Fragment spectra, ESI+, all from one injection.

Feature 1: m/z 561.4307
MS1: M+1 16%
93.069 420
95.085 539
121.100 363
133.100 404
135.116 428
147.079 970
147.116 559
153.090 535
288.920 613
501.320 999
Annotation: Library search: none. No confident formula. Fragments with one fitting formula: 147.116 C11H15+, 135.116 C10H15+, 133.100 C10H13+, 121.100 C9H13+, 95.085 C7H11+, 93.069 C7H9+. RT 5.7 min. Collision energy 27.

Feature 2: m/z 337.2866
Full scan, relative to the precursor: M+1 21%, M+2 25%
81.070 220 C6H9+
95.085 349 C7H11+
107.085 199 C8H11+
109.101 240 C8H13+
119.085 209 C9H11+
121.100 228 C9H13+
133.100 200 C10H13+
159.116 247 C12H15+
213.162 208 C16H21+
337.287 999 precursor
Annotation: Best ion formula, uncertain: C25H37+. RT 5.9 min. Collision energy 27.

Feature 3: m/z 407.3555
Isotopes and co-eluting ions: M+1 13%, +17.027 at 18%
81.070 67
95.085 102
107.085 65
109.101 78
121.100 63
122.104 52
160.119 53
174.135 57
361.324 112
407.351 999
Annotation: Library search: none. No confident formula. Fragments with one fitting formula: 121.100 C9H13+, 109.101 C8H13+, 107.085 C8H11+, 95.085 C7H11+, 81.070 C6H9+. RT 5.9 min. Collision energy 27.

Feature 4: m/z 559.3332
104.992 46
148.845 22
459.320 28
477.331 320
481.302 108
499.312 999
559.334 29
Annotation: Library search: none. Candidate ion formulas, none certain: C29H48N2NaO7+, score 0.22. The spectrum may be mixed. RT 5.8 min. Collision energy 27.

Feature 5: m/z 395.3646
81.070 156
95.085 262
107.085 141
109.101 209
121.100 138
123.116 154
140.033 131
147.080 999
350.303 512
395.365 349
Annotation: Ion formula C29H47+; adduct and structure open. A better scan would help confirm this. Some main peaks are unassigned, so the spectrum may be mixed. The spectrum may be mixed. RT 6.0 min. Collision energy 27.

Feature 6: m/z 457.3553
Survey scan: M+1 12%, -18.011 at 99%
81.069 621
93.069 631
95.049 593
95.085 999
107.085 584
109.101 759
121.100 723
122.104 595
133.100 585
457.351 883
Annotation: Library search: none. No confident formula. Fragments with one fitting formula: 133.100 C10H13+, 121.100 C9H13+, 109.101 C8H13+, 107.085 C8H11+, 95.085 C7H11+, 93.069 C7H9+, 81.069 C6H9+. RT 5.7 min. Collision energy 27.

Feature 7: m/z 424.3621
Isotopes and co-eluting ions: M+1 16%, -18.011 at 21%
81.070 451 C6H9+
95.085 644 C7H11+
107.085 514 C8H11+
109.101 535 C8H13+
121.101 462 C9H13+
123.116 374 C9H15+
135.116 412 C10H15+
149.132 334 C11H17+
406.352 338 C22H48NO5+
424.363 999 precursor
Annotation: Best ion formula, uncertain: C22H50NO6+. This spectrum alone may not be enough to confirm it. RT 6.0 min. Collision energy 27.

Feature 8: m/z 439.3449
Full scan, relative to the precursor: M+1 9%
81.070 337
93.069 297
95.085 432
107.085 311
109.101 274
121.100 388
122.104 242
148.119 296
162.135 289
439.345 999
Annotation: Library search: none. No confident formula. Fragments with one fitting formula: 121.100 C9H13+, 109.101 C8H13+, 107.085 C8H11+, 95.085 C7H11+, 93.069 C7H9+, 81.070 C6H9+. RT 5.7 min. Collision energy 27.

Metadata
Organism: Helicoverpa armigera
Mass spectrometer: Thermo Fusion Tribrid Orbitrap
Study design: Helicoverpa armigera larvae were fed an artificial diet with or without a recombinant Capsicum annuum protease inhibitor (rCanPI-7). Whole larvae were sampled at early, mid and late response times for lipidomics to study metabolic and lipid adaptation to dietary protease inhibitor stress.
Time: late response (48 h)
Medium: artificial diet
Method: positive mode
Material: whole larvae
Treatment: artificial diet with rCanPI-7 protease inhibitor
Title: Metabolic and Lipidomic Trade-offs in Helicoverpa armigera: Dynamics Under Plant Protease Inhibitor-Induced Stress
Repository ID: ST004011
